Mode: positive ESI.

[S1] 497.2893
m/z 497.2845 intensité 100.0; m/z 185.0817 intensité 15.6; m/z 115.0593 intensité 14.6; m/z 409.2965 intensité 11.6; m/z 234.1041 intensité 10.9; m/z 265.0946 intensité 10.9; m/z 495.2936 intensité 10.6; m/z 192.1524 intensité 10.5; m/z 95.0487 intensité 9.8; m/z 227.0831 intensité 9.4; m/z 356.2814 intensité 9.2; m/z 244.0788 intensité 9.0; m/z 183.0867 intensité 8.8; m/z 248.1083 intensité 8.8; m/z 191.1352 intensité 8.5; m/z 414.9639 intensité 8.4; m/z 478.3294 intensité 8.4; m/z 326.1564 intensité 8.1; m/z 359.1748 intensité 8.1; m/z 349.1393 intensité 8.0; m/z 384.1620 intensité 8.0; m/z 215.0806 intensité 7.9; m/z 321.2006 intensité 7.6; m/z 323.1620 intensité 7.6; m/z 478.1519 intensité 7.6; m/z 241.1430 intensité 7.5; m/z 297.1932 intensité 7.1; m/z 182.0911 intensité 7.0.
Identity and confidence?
Ion formula probably C28H42NaO6+. Another ion of the same compound would help confirm this. It comes off at 7.3 min.

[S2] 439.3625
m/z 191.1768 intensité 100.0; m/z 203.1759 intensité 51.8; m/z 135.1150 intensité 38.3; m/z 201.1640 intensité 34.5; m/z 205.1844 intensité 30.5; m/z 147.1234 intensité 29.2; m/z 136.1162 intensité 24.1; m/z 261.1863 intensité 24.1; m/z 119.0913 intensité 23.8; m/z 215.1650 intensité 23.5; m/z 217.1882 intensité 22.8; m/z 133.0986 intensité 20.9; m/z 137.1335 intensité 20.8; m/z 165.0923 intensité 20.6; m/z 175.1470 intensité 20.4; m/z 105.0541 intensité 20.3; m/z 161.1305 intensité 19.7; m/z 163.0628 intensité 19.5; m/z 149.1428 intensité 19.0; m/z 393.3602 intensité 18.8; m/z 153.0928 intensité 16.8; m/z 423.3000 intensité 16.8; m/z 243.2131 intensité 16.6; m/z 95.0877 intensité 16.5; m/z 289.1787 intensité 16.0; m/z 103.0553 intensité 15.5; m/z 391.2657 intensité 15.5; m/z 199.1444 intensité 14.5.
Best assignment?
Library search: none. No formula scored well. Precursor loses CH2O2 to 393.3602. Small ions: 165.0923 C10H13O2+, 147.1234 C5H15N4O+, 137.1335 C10H17+, 105.0541 C4H9O3+, 103.0553 C8H7+. It comes off at 7.2 min.

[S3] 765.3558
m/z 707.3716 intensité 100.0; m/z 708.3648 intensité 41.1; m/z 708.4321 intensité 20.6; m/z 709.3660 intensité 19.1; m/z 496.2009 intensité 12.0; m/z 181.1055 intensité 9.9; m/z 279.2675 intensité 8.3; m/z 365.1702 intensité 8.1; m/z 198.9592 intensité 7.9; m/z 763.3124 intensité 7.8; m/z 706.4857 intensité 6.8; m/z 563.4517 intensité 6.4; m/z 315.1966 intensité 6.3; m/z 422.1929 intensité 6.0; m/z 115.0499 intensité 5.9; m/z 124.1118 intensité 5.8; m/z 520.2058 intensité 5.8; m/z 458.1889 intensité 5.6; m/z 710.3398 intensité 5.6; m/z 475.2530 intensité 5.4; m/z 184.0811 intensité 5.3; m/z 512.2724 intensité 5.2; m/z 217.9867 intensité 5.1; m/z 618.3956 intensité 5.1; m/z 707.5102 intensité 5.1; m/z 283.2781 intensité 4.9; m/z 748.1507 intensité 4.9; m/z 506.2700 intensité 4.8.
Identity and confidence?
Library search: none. No formula scored well. Small ions: 124.1118 C8H14N+, 115.0499 C4H7N2O2+. It comes off at 7.3 min.

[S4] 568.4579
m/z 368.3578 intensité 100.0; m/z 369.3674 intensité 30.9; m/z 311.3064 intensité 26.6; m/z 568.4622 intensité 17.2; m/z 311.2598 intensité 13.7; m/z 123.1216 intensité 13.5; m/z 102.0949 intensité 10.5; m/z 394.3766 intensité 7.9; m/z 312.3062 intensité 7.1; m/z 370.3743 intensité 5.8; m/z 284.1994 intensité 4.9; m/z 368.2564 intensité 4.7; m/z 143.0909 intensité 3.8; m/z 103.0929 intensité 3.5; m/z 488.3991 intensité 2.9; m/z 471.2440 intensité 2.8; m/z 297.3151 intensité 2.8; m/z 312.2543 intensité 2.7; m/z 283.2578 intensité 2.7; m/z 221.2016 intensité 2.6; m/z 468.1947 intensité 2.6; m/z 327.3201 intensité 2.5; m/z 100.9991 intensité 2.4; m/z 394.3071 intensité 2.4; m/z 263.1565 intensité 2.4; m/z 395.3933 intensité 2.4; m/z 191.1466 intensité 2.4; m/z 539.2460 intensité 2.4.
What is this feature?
Ion formula probably C33H62NO6+. A better scan would help confirm this. Some main peaks are unassigned, so the spectrum may be mixed. It comes off at 7.5 min.

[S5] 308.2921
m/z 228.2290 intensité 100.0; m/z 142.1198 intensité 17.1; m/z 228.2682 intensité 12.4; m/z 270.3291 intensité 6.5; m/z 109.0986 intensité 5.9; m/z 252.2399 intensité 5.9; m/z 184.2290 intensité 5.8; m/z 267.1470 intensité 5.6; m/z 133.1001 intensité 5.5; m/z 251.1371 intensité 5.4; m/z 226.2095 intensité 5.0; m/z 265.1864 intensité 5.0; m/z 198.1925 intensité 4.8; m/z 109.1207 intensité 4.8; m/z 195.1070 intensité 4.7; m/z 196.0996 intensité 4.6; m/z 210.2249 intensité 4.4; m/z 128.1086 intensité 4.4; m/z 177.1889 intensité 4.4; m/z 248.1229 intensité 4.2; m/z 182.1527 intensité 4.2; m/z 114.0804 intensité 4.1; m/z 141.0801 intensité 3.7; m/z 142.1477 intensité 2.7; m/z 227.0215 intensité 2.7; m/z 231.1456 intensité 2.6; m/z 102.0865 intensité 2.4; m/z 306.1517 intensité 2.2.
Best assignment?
Ion formula probably C20H38NO+. Another ion of the same compound would help confirm this. Some main peaks are unassigned, so the spectrum may be mixed. It comes off at 7.7 min.

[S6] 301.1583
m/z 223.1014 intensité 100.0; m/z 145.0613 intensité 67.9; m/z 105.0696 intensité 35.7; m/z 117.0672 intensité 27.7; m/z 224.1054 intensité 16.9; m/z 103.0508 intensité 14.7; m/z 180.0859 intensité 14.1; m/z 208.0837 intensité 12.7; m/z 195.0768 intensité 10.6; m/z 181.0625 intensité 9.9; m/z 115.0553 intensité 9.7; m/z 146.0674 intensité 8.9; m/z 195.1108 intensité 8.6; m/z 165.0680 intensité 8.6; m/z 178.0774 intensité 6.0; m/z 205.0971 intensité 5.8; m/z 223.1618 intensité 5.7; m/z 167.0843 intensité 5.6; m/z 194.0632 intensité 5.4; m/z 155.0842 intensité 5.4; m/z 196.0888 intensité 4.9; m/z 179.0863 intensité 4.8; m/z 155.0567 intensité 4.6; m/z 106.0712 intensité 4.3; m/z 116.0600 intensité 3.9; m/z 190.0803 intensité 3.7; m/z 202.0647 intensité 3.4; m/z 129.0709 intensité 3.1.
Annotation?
Ion formula probably C22H21O+. A better scan would help confirm this. Some main peaks are unassigned, so the spectrum may be mixed. It comes off at 7.4 min.

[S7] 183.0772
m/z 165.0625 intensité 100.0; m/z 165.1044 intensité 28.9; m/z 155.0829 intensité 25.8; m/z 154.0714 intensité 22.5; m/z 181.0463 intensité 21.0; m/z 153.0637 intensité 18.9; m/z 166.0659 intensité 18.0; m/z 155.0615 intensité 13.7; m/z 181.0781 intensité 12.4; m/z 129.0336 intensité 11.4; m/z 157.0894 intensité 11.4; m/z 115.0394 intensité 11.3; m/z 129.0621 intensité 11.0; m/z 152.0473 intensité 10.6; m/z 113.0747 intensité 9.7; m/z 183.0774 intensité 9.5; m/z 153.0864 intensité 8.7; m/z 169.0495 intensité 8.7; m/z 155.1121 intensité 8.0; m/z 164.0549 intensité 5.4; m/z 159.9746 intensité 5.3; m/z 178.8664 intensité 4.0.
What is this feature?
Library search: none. No formula scored well. Precursor loses CO to 155.0829. Small ions: 115.0394 C5H7O3+. It comes off at 7.2 min.

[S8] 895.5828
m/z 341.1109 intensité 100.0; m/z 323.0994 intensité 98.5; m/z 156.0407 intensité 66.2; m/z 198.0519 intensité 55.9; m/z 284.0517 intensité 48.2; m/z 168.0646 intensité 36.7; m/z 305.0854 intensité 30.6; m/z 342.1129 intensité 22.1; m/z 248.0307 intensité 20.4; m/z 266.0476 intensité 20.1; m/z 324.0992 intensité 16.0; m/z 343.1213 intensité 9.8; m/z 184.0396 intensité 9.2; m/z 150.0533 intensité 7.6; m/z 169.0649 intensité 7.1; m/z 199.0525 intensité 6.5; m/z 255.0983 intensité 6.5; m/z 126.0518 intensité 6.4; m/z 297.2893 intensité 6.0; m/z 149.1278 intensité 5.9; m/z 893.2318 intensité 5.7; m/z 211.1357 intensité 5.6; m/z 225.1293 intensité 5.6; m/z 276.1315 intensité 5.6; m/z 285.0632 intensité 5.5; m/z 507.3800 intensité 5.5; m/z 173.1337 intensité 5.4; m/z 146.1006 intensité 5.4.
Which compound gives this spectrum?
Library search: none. No formula scored well. Small ions: 173.1337 C13H17+, 149.1278 C6H17N2O2+. It comes off at 7.8 min.

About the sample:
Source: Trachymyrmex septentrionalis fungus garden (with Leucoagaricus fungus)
Instrument: maXis
Material: fungus garden
Latitude and longitude as deposited: 34.68 N, 78.60 W
Health: healthy
Extract: dichloromethane-methanol 2:1
Setting: North Carolina (colony collection site)
Method: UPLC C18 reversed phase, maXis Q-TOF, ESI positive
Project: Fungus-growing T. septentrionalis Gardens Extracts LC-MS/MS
